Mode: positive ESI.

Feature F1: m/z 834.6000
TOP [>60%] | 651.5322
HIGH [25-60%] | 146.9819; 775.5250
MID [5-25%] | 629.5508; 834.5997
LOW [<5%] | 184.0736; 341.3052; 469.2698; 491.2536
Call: Best ion formula, uncertain: C46H86NNaO8P+. Class: Glycerophospholipids. RT 21.6 min.
Peak formulas, by exact mass: 146.9819: C2H5NaO4P+; 775.5250: C43H77NaO8P+ (loss of C3H9N); 834.5997: C46H86NNaO8P+ (precursor)

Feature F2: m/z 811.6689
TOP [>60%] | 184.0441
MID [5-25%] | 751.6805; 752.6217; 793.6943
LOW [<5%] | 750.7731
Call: Likely the lipid SM 42:3;O2 (C47H91N2O6P, [M+H]+). A better scan would help confirm this. RT 22.5 min.

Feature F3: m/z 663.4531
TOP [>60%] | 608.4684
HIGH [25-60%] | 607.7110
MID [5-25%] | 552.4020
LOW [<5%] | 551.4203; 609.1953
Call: The ion is C42H64O4P+. A better scan would help confirm this. Much of the strong signal is not assigned to this ion. RT 21.2 min.

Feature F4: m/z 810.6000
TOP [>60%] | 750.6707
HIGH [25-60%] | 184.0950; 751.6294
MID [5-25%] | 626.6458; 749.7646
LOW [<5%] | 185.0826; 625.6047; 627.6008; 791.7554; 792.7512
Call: Best ion formula, uncertain: C46H85NO8P+. RT 21.2 min.

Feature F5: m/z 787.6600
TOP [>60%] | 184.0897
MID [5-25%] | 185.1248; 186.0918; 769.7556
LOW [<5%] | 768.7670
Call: Best ion formula, uncertain: C45H90N2O6P+. What was isolated is the M+2 isotope of that ion. RT 22.3 min.

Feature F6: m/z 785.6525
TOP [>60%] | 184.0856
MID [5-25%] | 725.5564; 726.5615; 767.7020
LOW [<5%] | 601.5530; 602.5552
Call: Likely the lipid SM 40:2;O2 (C45H89N2O6P, [M+H]+). RT 22.0 min.

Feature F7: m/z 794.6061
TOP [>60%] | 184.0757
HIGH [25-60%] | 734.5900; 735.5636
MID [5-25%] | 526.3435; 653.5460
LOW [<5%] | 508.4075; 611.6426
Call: C46H85NO7P+; most likely C46H84NO7P as [M+H]+. No structure assigned. Class: Glycerophospholipids. RT 21.7 min.
Peak formulas, by exact mass: 184.0757: C12H10NO+; 526.3435: C29H51O6P+•; 653.5460: C36H78O7P+ (loss of C10H7N)

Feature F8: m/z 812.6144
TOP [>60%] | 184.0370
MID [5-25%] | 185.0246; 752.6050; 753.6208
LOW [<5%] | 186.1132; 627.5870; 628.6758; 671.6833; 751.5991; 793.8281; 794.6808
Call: Likely the lipid PC 38:3 (C46H86NO8P, [M+H]+). A better scan would help confirm this. RT 21.2 min.
Peak formulas, by exact mass: 184.0370: C4H11NO5P+

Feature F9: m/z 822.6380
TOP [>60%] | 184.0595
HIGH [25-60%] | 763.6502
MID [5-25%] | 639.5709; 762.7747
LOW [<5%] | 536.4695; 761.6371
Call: Best ion formula, uncertain: C48H89NO7P+. A better scan would help confirm this. RT 21.8 min.

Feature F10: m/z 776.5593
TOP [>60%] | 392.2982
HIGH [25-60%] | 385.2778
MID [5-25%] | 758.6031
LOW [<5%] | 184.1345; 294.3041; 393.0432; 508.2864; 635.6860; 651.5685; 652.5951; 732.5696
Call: Best ion formula, uncertain: C45H79NO7P+. A better scan would help confirm this. RT 21.7 min.

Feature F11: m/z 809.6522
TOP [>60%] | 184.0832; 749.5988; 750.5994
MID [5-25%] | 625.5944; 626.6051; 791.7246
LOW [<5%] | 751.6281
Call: Best ion formula, uncertain: C47H90N2O6P+. A better scan would help confirm this. RT 21.3 min.

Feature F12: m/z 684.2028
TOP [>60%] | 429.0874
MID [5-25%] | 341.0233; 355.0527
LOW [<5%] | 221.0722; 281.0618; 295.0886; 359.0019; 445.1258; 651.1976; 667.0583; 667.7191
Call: Likely siloxane background ion. A better scan would help confirm this. RT 21.8 min.

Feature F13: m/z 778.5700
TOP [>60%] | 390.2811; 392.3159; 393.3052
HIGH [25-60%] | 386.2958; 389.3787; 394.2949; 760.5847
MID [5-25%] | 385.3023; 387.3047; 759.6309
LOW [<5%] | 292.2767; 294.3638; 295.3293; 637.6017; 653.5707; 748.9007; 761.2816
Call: Best ion formula, uncertain: C45H81NO7P+. A better scan would help confirm this. RT 21.6 min.

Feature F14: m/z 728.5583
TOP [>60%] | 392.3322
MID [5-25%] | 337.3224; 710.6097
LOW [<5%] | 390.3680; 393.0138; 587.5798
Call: Best ion formula, uncertain: C41H79NO7P+. Class: Glycerophospholipids. A better scan would help confirm this. RT 22.1 min.
Peak formulas, by exact mass: 392.3322: C28H42N+

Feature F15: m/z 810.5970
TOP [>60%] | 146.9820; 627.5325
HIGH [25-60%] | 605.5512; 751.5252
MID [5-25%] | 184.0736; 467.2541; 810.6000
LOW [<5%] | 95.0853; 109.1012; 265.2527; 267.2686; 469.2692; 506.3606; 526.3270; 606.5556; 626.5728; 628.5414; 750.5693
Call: The ion is C44H86NNaO8P+. A better scan would help confirm this. RT 22.1 min.
Peak formulas, by exact mass: 146.9820: C2H5NaO4P+; 467.2541: C23H41NaO6P+; 605.5512: C39H73O4+; 751.5252: C41H77NaO8P+ (loss of C3H9N); 810.6000: C44H86NNaO8P+ (precursor)

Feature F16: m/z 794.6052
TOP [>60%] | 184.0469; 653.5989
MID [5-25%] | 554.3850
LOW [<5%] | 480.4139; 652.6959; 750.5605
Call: Likely the lipid PC 38:3 (C46H86NO8P, [M+H-H2O]+). RT 21.1 min.

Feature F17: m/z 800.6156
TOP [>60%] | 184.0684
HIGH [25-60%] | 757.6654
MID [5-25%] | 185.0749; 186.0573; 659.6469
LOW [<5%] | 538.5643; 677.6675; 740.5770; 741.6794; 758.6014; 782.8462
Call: Best ion formula, uncertain: C45H87NO8P+. A better scan would help confirm this. Much of the strong signal is not assigned to this ion. RT 21.9 min.

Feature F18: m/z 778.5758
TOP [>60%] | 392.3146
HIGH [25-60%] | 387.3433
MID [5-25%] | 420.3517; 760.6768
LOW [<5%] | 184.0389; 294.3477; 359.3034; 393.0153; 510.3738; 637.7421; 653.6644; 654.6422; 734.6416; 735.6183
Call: Best ion formula, uncertain: C45H81NO7P+. Class: Glycerophospholipids. A better scan would help confirm this. RT 22.5 min.
Peak formulas, by exact mass: 392.3146: C24H42NO3+

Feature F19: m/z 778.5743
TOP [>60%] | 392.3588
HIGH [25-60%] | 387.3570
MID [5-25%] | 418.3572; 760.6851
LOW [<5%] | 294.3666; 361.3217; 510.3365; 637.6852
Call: The ion is C45H81NO7P+. A better scan would help confirm this. RT 22.0 min.

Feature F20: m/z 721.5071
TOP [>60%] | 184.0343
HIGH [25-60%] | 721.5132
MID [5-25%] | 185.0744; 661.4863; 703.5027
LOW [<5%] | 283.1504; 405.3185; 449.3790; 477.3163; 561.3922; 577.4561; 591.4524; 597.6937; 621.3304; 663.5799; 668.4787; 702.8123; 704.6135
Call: Best ion formula, uncertain: C38H73O12+. A better scan would help confirm this. Much of the strong signal is not assigned to this ion. RT 21.7 min.

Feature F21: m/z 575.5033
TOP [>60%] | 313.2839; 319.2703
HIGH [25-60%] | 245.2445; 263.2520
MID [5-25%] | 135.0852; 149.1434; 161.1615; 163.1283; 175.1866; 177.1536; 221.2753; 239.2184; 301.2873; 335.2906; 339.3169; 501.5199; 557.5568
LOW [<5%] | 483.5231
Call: Best ion formula, uncertain: C37H67O4+. A better scan would help confirm this. RT 22.4 min.

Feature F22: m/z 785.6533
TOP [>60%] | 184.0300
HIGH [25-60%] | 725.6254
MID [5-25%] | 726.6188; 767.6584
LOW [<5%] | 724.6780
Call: Best ion formula, uncertain: C45H90N2O6P+. RT 22.5 min.

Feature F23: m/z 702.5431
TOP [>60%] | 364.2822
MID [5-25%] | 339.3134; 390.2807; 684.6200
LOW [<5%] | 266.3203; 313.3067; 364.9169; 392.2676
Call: Best ion formula, uncertain: C39H77NO7P+. A better scan would help confirm this. RT 21.8 min.

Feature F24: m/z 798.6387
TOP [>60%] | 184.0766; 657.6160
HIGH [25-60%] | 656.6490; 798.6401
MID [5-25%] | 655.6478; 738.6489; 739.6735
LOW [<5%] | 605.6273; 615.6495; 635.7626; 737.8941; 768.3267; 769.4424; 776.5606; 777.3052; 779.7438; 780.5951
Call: Best ion formula, uncertain: C46H89NO7P+. A better scan would help confirm this. RT 22.5 min.
Peak formulas, by exact mass: 184.0766: C12H10NO+; 657.6160: C44H81O3+ (loss of C2H8NO4P); 798.6401: C46H89NO7P+ (precursor)

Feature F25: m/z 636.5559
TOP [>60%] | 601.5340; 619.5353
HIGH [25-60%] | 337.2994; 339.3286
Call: Best ion formula, uncertain: C39H74NO5+. RT 22.5 min.

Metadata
Sample origin: Homo sapiens
Instrument: LTQ Velos ETD
Preparation in this study: Plasma extracted with MPLEx (chloroform/methanol 2:1); lipids analysed by UPLC CSH column, ESI positive mode, Velos-ETD Orbitrap with HCD/CID fragmentation.
Material: blood plasma
Clinical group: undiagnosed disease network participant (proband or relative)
Method: LC-MS/MS lipidomics, positive mode
Title: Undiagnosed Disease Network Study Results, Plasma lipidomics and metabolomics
